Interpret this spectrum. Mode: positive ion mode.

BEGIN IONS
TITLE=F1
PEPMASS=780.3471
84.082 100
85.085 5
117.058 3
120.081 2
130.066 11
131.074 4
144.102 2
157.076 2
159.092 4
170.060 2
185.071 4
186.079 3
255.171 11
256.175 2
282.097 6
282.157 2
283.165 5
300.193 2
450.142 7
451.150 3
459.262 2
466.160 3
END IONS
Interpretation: Low-mass fragments fit 130.066 C9H8N+, 84.082 C5H10N+. Commonly read as 84.082 (lysine or pipecolate immonium), though other structures fit. No confident formula. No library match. Observed at 334 s.

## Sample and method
Source: Fusarium fujikuroi
Instrument: Q Exactive
Sample metadata: treatment: unconditioned medium control; material: culture extract; medium: high-nitrogen ICI medium (60 mM NH4NO3)
Data set: Fusarium
Keywords: Co-Culture 10% ICI 100% ICI
